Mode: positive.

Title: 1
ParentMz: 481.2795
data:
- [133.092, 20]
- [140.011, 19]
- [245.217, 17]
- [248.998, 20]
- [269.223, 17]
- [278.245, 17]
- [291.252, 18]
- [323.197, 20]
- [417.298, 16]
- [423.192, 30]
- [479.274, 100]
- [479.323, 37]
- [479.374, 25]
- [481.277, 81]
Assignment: Best ion formula, uncertain: C24H42NaO8+. Another ion of the same compound would help confirm this. Retention 449 s.

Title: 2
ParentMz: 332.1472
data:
- [105.035, 28, "C7H5O+"]
- [111.122, 10]
- [149.061, 100, "C9H9O2+"]
- [239.217, 14]
- [253.302, 4]
- [315.124, 9, "C18H19O5+"]
- [330.206, 16]
- [330.346, 6]
Assignment: [M+NH4]+ of C18H18O5; probably Diethylene glycol dibenzoate, O=C(OCCOCCOC(=O)c1ccccc1)c1ccccc1 or a near isomer. Likely class: Benzene and substituted derivatives. Retention 438 s.
Structure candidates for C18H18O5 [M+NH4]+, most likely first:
- Diethylene glycol dibenzoate, O=C(OCCOCCOC(=O)c1ccccc1)c1ccccc1 (0.42)
- something else (0.58)

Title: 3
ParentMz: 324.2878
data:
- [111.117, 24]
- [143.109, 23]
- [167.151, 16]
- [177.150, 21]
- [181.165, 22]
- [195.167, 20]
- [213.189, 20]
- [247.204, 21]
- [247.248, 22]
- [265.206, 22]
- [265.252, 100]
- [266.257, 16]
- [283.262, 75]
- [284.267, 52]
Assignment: Best ion formula, uncertain: C20H38NO2+. Some main peaks are unassigned, so the spectrum may be mixed. Retention 462 s.

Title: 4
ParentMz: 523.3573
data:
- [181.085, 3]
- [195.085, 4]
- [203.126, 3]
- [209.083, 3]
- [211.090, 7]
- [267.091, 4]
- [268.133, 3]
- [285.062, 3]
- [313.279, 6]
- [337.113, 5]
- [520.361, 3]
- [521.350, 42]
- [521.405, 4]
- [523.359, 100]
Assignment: Ion formula C28H52NaO7+; adduct and structure open. Another ion of the same compound would help confirm this. Retention 464 s.

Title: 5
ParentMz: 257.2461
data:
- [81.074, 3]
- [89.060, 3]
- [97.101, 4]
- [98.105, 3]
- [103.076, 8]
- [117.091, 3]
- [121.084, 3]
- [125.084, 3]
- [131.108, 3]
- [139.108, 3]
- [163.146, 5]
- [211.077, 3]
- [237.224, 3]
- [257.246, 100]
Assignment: Best ion formula, uncertain: C16H33O2+. Retention 458 s.

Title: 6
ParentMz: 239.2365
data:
- [81.076, 12]
- [83.088, 28]
- [85.094, 12]
- [85.103, 13, "C6H13+"]
- [95.085, 100, "C7H11+"]
- [97.102, 23, "C7H13+"]
- [99.117, 12, "C7H15+"]
- [105.038, 10]
- [109.080, 11]
- [109.103, 31, "C8H13+"]
- [110.093, 8]
- [123.117, 15, "C9H15+"]
- [137.133, 9, "C10H17+"]
- [151.149, 12, "C11H19+"]
Assignment: C16H31O+; most likely C16H30O as [M+H]+. No structure assigned. Retention 455 s.

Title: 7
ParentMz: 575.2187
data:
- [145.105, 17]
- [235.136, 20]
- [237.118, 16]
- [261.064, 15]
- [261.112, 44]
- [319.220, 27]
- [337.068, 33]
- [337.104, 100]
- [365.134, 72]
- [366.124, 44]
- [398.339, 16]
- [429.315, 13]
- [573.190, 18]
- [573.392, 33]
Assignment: Best ion formula, uncertain: C31H36NaO9+. This scan alone may not settle the call. Retention 440 s.

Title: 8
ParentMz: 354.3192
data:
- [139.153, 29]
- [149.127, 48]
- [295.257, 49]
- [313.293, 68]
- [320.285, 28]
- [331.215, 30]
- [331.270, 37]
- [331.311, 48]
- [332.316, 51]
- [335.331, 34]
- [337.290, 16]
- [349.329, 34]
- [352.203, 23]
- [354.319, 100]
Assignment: Fragments with one fitting formula: 149.127 C6H17N2O2+. Retention 459 s.

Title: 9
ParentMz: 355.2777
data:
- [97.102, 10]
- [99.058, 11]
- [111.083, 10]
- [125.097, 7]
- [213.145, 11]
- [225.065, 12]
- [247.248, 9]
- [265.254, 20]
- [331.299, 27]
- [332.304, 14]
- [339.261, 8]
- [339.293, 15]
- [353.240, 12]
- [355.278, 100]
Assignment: Fragments with one fitting formula: 97.102 C7H13+. Retention 438 s.

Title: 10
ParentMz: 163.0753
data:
- [91.053, 19, "C7H7+"]
- [105.033, 29, "C7H5O+"]
- [163.075, 100, "C10H11O2+ (precursor)"]
Assignment: C10H11O2+; most likely C10H10O2 as [M+H]+. No structure assigned. This scan alone may not settle the call. Retention 459 s.
Structure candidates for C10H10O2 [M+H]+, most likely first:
- Allyl benzoate, C=CCOC(=O)c1ccccc1 (0.31)
- Benzoylacetone, CC(=O)CC(=O)c1ccccc1 (0.10)
- something else (0.59)

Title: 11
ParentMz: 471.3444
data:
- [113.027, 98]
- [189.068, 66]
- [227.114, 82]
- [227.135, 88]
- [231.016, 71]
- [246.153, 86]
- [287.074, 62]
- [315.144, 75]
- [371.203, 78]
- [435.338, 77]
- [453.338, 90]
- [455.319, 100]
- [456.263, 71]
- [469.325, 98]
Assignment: Best ion formula, uncertain: C30H47O4+. This scan alone may not settle the call. Retention 435 s.

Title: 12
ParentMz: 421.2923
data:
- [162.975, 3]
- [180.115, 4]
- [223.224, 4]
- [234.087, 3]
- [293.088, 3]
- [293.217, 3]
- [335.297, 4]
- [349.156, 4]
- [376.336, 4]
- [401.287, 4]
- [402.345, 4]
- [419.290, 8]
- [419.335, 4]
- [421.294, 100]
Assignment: Ion formula C23H42NaO5+; adduct and structure open. Another ion of the same compound would help confirm this. Retention 462 s.

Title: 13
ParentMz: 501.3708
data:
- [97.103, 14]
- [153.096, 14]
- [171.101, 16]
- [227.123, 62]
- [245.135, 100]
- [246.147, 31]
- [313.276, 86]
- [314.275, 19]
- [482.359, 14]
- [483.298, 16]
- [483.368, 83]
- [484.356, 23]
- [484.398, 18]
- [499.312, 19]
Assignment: Best ion formula, uncertain: C28H53O7+. This scan alone may not settle the call. Some main peaks are unassigned, so the spectrum may be mixed. Retention 464 s.

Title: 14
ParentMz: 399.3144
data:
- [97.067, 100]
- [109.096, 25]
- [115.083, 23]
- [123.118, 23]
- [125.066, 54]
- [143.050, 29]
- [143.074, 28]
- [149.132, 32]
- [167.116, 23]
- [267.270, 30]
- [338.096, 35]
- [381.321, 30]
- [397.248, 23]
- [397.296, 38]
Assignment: Best ion formula, uncertain: C23H43O5+. This scan alone may not settle the call. Some main peaks are unassigned, so the spectrum may be mixed. Retention 463 s.

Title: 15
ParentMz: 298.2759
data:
- [97.104, 3]
- [109.101, 6, "C8H13+"]
- [137.135, 3]
- [239.235, 36, "C16H31O+"]
- [240.245, 8]
- [257.168, 4]
- [257.246, 100, "C16H33O2+"]
- [258.250, 19]
- [275.183, 4]
- [275.208, 4]
- [275.257, 10]
- [276.264, 6]
- [279.235, 3]
- [298.278, 3]
Assignment: Best ion formula, uncertain: C18H36NO2+. This scan alone may not settle the call. Retention 454 s.

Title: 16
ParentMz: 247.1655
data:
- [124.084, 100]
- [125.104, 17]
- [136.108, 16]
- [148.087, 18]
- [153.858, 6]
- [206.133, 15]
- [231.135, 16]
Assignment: Ion formula C12H19N6+; adduct and structure open. This scan alone may not settle the call. Some main peaks are unassigned, so the spectrum may be mixed. Retention 440 s.

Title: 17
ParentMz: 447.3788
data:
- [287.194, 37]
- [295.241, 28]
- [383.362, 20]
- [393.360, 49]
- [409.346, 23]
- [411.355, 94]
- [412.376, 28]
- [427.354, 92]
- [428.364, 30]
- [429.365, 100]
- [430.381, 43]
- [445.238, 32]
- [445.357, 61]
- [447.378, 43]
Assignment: Best ion formula, uncertain: C29H51O3+. This scan alone may not settle the call. Retention 452 s.

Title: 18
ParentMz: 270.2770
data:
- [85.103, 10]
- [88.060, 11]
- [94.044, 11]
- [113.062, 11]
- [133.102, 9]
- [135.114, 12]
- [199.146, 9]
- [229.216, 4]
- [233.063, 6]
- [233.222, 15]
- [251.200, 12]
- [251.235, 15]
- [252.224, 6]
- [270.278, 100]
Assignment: No annotation. Retention 446 s.

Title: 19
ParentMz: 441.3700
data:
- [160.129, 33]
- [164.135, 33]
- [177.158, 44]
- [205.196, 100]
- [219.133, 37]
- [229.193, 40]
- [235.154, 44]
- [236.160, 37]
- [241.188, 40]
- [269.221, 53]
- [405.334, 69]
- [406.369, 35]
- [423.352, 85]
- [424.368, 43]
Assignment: Ion formula C30H49O2+; adduct and structure open. This scan alone may not settle the call. Some main peaks are unassigned, so the spectrum may be mixed. Retention 451 s.

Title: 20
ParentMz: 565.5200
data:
- [121.104, 11]
- [207.139, 38, "C13H19O2+"]
- [247.239, 22, "C18H31+"]
- [248.247, 16]
- [249.142, 12]
- [265.252, 100, "C18H33O+"]
- [266.258, 21]
- [283.263, 97, "C18H35O2+"]
- [284.265, 25]
- [298.141, 14]
- [529.482, 21]
- [547.488, 14]
- [548.507, 15]
- [563.380, 32]
Assignment: Best ion formula, uncertain: C36H69O4+. Retention 463 s.

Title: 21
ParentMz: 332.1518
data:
- [149.018, 13]
- [149.058, 100, "C9H9O2+"]
- [149.189, 4]
- [150.063, 13]
- [239.248, 24]
- [272.867, 12]
- [312.226, 8]
- [313.326, 11]
- [316.226, 14]
Assignment: Ion formula C18H22NO5+; adduct and structure open. This scan alone may not settle the call. Retention 452 s.
Structure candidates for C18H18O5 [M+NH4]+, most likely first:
- Diethylene glycol dibenzoate, O=C(OCCOCCOC(=O)c1ccccc1)c1ccccc1 (0.30)
- something else (0.70)

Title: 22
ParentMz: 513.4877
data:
- [95.088, 11]
- [109.103, 8]
- [137.133, 9, "C10H17+"]
- [185.136, 10]
- [191.179, 8, "C14H23+"]
- [239.236, 100, "C16H31O+"]
- [257.247, 60, "C16H33O2+"]
- [258.235, 10]
- [275.265, 14]
- [453.244, 13]
- [453.343, 19]
- [495.349, 9]
- [510.341, 21]
- [511.354, 35]
Assignment: Best ion formula, uncertain: C32H65O4+. Retention 456 s.

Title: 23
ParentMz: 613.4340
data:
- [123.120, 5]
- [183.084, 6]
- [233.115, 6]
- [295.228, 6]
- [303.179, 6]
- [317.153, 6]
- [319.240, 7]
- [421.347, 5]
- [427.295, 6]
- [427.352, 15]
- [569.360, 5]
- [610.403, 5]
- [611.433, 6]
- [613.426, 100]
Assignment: Best ion formula, uncertain: C32H62NaO9+. Another ion of the same compound would help confirm this. Retention 460 s.

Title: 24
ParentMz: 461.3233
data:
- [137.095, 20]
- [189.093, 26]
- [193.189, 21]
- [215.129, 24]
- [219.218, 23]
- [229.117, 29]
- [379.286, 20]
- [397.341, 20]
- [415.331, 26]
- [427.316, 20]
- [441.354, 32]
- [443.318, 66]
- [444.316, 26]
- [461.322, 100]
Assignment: No annotation. Retention 453 s.

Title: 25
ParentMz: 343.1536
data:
- [105.030, 11]
- [106.027, 7]
- [163.075, 100, "C10H11O2+"]
- [164.058, 4]
- [164.080, 13]
- [178.965, 3]
- [185.117, 7, "C10H17O3+"]
- [209.181, 5]
- [265.229, 5]
- [341.263, 11]
Assignment: [M+H]+ of C20H22O5; probably Di(propylene glycol) dibenzoate, CC(COCC(C)OC(=O)c1ccccc1)OC(=O)c1ccccc1 or a near isomer. Likely class: Benzene and substituted derivatives. This scan alone may not settle the call. Retention 446 s.
Structure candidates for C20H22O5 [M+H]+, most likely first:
- Di(propylene glycol) dibenzoate, CC(COCC(C)OC(=O)c1ccccc1)OC(=O)c1ccccc1 (0.39)
- 2-(2-benzoyloxypropoxy)propyl benzoate, CC(COC(=O)c1ccccc1)OCC(C)OC(=O)c1ccccc1 (0.09)
- 3-(3-benzoyloxypropoxy)propyl benzoate, O=C(OCCCOCCCOC(=O)c1ccccc1)c1ccccc1 (0.08)
- 2-(1-benzoyloxypropan-2-yloxy)propyl benzoate, CC(COC(=O)c1ccccc1)OC(C)COC(=O)c1ccccc1 (0.07)
- something else (0.37)

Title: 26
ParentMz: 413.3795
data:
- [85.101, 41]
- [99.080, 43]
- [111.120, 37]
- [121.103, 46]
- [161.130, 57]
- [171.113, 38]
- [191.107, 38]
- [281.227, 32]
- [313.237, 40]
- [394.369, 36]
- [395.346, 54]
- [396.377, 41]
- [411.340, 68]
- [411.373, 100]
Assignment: Fragments with one fitting formula: 121.103 C9H13+, 85.101 C6H13+. Retention 452 s.

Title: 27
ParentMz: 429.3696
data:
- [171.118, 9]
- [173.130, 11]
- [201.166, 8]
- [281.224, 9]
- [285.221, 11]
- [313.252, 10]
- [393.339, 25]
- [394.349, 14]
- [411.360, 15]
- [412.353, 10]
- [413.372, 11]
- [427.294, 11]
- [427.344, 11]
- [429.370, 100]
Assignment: Best ion formula, uncertain: C29H49O2+. This scan alone may not settle the call. Retention 452 s.

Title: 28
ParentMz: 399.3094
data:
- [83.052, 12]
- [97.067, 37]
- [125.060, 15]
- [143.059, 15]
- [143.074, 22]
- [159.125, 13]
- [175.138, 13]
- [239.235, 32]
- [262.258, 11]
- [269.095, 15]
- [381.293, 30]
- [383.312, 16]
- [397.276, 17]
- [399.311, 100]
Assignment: Ion formula C23H43O5+; adduct and structure open. This scan alone may not settle the call. Some main peaks are unassigned, so the spectrum may be mixed. Retention 461 s.

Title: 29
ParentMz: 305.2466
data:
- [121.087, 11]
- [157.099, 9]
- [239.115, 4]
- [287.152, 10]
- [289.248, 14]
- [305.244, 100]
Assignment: Ion formula C18H34NaO2+; adduct and structure open. Another ion of the same compound would help confirm this. Retention 461 s.

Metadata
Source given for the study: environmental samples
Mass spectrometer: maXis
Sample metadata: method: reverse phase C18, positive ESI, maXis II; treatment: cadaver decomposition; setting: semi-arid steppe facility; material: soil swab near human cadaver
Project: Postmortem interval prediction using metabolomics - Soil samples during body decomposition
